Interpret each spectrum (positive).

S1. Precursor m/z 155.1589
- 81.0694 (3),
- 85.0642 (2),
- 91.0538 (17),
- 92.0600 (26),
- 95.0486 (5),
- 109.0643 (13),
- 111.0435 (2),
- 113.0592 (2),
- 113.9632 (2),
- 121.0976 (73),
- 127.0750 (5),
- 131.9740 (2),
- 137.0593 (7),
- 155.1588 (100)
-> No annotation. Retention 147 s.

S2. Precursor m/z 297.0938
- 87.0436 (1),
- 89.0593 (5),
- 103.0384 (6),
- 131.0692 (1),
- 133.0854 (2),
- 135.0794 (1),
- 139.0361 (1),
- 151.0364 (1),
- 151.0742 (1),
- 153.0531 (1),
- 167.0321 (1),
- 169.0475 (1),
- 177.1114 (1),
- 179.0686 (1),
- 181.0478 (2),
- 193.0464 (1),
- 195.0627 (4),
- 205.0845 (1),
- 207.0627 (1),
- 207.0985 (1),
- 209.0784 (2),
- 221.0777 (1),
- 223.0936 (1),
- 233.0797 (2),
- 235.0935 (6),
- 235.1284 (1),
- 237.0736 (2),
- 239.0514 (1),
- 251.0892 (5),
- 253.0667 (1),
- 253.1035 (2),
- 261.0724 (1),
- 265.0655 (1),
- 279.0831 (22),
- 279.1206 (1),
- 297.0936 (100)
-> C12H18NaO7+; most likely C12H18O7 as [M+Na]+. No structure assigned. Estimated probability 0.88. Retention 149 s.
Fragment ions: 87.0436 C4H7O2+; 89.0593 C4H9O2+; 103.0384 C4H7O3+; 131.0692 C6H11O3+; 133.0854 C6H13O3+; 195.0627 C8H12NaO4+; 207.0627 C9H12NaO4+ (loss of C3H6O3); 207.0985 C10H16NaO3+ (loss of C2H2O4); 209.0784 C9H14NaO4+ (loss of C3H4O3); 235.0935 C11H16NaO4+ (loss of CH2O3); 239.0514 C9H12NaO6+ (loss of C3H6O); 253.0667 C10H14NaO6+ (loss of C2H4O); 253.1035 C11H18NaO5+ (loss of CO2); 279.0831 C12H16NaO6+ (loss of H2O); 297.0936 C12H18NaO7+ precursor

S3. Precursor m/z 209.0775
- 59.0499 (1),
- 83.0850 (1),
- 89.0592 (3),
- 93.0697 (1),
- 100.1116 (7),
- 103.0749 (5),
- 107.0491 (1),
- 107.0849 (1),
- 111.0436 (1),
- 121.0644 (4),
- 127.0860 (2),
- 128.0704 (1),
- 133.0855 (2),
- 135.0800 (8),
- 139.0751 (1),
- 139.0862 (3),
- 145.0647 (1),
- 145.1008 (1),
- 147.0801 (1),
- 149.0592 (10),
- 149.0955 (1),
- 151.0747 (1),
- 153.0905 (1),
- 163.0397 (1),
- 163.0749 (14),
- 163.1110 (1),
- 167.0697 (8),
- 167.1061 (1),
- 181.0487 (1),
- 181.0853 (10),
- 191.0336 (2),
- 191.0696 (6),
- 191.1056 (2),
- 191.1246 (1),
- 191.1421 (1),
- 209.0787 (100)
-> Tentative composition C9H14NaO4+. This ion alone may not settle the call. Retention 151 s.

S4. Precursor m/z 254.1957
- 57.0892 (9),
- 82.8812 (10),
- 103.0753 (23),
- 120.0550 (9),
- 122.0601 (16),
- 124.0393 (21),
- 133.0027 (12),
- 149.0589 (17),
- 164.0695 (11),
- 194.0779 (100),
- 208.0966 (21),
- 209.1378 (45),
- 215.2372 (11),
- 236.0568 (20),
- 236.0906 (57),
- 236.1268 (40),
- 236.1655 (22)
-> Tentative composition C11H28NO5+. This scan alone may not settle the call. Retention 154 s.

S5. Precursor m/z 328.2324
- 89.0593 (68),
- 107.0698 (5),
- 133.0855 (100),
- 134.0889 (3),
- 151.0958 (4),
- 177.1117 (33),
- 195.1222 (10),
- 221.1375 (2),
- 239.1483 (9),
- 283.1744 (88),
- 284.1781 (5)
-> [M+NH4]+ of C14H30O7; best candidate, uncertain: CCOCCOCCOCCOCCOCCOCCO. Likely class: Organooxygen compounds. Estimated probability 0.63. Retention 157 s.
Possible structures for C14H30O7 [M+NH4]+ (probability): 63% CCOCCOCCOCCOCCOCCOCCO; 37% none of these
Fragment ions: 89.0593 C4H9O2+; 107.0698 C4H11O3+; 133.0855 C6H13O3+; 151.0958 C6H15O4+; 177.1117 C8H17O4+; 195.1222 C8H19O5+; 239.1483 C10H23O6+ (loss of C4H11NO); 283.1744 C12H27O7+ (loss of C2H7N)

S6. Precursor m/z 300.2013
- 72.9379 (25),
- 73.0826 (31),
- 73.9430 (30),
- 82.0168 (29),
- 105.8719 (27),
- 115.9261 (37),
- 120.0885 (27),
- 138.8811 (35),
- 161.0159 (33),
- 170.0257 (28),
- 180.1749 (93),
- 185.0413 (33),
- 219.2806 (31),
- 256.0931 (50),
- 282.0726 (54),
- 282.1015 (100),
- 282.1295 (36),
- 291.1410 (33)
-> Tentative composition C12H30NO7+. This scan alone may not settle the call. Retention 159 s.

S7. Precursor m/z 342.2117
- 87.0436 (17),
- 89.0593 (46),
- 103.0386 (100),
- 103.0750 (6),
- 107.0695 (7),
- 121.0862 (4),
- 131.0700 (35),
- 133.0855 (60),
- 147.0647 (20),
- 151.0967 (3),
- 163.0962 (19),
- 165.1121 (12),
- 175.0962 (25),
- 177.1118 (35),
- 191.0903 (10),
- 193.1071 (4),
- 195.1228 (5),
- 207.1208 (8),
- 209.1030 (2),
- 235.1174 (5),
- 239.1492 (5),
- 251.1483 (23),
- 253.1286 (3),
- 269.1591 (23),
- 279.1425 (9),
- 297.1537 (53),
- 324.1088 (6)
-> Tentatively CCOC(=O)COCCOCCOCCOCCOCCO or a related isomer (C14H28O8, [M+NH4]+). Estimated probability 0.51. Retention 160 s.
Possible structures for C14H28O8 [M+NH4]+ (probability): 42% CCOC(=O)COCCOCCOCCOCCOCCO; 58% none of these
Fragment ions: 87.0436 C4H7O2+; 89.0593 C4H9O2+; 103.0386 C4H7O3+; 103.0750 C5H11O2+; 107.0695 C4H11O3+; 131.0700 C6H11O3+; 133.0855 C6H13O3+; 147.0647 C6H11O4+; 163.0962 C7H15O4+; 165.1121 C7H17O4+; 175.0962 C8H15O4+; 177.1118 C8H17O4+; 193.1071 C8H17O5+; 195.1228 C8H19O5+; 251.1483 C11H23O6+ (loss of C3H9NO2); 269.1591 C11H25O7+ (loss of C3H7NO); 279.1425 C12H23O7+ (loss of C2H9NO); 297.1537 C12H25O8+ (loss of C2H7N)

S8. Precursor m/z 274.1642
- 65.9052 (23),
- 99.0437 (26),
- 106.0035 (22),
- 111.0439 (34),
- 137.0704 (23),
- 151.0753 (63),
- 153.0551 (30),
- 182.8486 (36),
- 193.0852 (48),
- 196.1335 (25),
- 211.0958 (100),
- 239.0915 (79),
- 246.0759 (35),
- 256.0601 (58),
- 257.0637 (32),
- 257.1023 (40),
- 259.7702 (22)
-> By mass alone: 137.0704 C7H9N2O+, 111.0439 C6H7O2+, 99.0437 C5H7O2+. Retention 168 s.

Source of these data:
Source given for the study: environmental samples
Mass spectrometer: LTQ Orbitrap Elite
Run details: material: sea spray aerosol on filter
Project: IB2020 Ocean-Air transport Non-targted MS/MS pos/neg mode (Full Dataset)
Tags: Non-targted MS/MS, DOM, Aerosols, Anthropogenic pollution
